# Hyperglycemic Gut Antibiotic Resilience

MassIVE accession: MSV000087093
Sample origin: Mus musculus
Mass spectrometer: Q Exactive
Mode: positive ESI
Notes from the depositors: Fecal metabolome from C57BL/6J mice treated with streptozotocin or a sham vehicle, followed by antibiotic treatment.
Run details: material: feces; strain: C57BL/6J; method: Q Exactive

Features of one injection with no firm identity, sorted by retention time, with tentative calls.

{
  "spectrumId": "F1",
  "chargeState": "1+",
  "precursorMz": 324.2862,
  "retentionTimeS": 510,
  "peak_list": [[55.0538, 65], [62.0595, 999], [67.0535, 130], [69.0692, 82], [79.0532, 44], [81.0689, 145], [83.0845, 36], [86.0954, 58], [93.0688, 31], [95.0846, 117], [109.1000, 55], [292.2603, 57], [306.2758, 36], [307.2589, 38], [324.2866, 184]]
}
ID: By mass alone: 69.0692 C5H9+, 67.0535 C5H7+, 62.0595 C2H8NO+, 55.0538 C4H7+.

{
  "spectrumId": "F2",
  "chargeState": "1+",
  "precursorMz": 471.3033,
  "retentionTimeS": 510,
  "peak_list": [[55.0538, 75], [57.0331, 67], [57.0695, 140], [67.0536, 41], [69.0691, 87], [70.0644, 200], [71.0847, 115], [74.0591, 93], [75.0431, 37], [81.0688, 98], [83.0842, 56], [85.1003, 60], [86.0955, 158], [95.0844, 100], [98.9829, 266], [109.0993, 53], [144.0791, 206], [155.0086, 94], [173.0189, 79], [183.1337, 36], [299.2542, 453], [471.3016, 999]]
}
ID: By mass alone: 86.0955 C5H12N+, 85.1003 C6H13+, 71.0847 C5H11+, 70.0644 C4H8N+, 69.0691 C5H9+, 67.0536 C5H7+, 57.0695 C4H9+, 57.0331 C3H5O+, 55.0538 C4H7+.

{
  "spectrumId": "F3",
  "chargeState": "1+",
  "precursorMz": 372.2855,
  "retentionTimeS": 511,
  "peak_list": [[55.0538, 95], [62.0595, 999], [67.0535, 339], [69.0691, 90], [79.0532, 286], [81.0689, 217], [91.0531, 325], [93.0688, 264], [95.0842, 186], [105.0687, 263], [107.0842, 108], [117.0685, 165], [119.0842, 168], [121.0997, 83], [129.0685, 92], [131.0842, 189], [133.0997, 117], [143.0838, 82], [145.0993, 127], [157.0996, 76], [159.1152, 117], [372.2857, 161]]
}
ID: By mass alone: 69.0691 C5H9+, 67.0535 C5H7+, 62.0595 C2H8NO+, 55.0538 C4H7+.

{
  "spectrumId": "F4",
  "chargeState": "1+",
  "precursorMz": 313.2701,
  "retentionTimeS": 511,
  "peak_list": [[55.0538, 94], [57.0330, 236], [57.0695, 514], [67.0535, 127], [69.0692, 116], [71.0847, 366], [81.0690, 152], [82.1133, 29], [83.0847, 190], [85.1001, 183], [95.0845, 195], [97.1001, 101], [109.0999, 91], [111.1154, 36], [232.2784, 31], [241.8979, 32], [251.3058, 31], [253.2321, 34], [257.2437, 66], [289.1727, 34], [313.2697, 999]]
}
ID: By mass alone: 83.0847 C6H11+, 81.0690 C6H9+, 71.0847 C5H11+, 69.0692 C5H9+, 67.0535 C5H7+, 57.0695 C4H9+, 57.0330 C3H5O+, 55.0538 C4H7+.

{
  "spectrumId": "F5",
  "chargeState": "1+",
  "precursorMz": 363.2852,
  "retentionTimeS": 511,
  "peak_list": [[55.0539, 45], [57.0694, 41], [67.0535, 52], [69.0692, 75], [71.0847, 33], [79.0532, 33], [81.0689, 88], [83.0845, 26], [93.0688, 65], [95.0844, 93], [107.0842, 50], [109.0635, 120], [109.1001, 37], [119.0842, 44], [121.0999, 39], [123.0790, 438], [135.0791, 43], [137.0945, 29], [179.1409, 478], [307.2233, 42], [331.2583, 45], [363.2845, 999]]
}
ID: Best ion formula, uncertain: C21H40NaO3+. This ion alone may not settle the call.
Assigned peaks: 55.0539 C4H7+; 57.0694 C4H9+; 67.0535 C5H7+; 69.0692 C5H9+; 71.0847 C5H11+; 81.0689 C6H9+; 83.0845 C6H11+; 123.0790 C6H12NaO+; 137.0945 C7H14NaO+; 179.1409 C10H20NaO+; 307.2233 C17H32NaO3+; 363.2845 C21H40NaO3+ (precursor)

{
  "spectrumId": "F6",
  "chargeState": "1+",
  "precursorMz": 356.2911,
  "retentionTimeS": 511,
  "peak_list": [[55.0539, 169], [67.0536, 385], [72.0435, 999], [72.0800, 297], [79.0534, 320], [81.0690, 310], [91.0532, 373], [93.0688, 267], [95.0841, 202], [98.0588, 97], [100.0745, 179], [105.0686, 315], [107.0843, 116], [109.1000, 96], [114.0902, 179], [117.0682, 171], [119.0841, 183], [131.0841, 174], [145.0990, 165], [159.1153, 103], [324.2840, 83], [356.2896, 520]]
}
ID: By mass alone: 81.0690 C6H9+, 79.0534 C6H7+, 72.0800 C4H10N+, 72.0435 C3H6NO+, 67.0536 C5H7+, 55.0539 C4H7+.

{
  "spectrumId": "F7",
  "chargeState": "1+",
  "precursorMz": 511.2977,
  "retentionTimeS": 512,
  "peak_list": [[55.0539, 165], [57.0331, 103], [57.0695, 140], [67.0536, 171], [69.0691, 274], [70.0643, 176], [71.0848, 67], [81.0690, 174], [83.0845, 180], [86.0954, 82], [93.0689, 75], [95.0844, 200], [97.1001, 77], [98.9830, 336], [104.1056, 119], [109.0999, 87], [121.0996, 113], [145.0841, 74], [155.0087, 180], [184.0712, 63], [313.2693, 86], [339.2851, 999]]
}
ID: By mass alone: 81.0690 C6H9+, 71.0848 C5H11+, 70.0643 C4H8N+, 69.0691 C5H9+, 67.0536 C5H7+, 57.0695 C4H9+, 57.0331 C3H5O+, 55.0539 C4H7+.

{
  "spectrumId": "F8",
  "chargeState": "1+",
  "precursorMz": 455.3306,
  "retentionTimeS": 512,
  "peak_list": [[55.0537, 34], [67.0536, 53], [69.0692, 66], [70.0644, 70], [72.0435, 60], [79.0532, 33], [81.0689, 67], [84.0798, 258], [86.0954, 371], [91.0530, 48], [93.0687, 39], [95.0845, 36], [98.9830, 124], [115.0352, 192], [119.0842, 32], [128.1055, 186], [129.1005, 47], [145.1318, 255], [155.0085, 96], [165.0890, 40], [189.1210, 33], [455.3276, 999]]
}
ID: By mass alone: 72.0435 C3H6NO+, 70.0644 C4H8N+, 69.0692 C5H9+, 67.0536 C5H7+, 55.0537 C4H7+.
